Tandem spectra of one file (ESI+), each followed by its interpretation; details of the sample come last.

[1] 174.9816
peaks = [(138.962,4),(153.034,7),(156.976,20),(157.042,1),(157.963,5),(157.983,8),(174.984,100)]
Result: Likely inorganic or metal-containing ion. (p = 0.80). RT = 4.8 min

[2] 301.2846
peaks = [(163.959,3),(183.174,5,"C12H23O+"),(216.123,3),(233.072,2),(240.232,100,"C15H30NO+"),(241.234,19),(269.910,2),(283.178,3),(285.199,2),(301.285,98,"precursor")]
Result: Tentatively lauramidopropyl dimethylamine oxide, CCCCCCCCCCCC(=O)NCCC[N+](C)(C)[O-] or a related isomer (C17H36N2O2, [M+H]+). This scan alone may not settle the call. (p = 0.59). RT = 4.7 min.
Structure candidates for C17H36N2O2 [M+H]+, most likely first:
0.59 lauramidopropyl dimethylamine oxide, CCCCCCCCCCCC(=O)NCCC[N+](C)(C)[O-]
0.41 other

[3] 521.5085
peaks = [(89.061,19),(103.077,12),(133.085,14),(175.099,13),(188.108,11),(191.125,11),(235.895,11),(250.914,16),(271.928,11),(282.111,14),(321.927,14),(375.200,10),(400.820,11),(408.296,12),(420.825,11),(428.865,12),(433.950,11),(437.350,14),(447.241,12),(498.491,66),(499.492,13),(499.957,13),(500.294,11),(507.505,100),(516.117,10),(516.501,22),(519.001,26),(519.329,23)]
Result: By mass alone: 103.077 C5H11O2+, 89.061 C4H9O2+. RT = 4.7 min

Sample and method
Species: Homo sapiens
MS platform: maXis
Sample: extract: ethanol-water 1:1; method: C18 reverse phase, ESI positive, maXis; clinical group: healthy; material: facial skin swab
Project: Shiseido skin samples
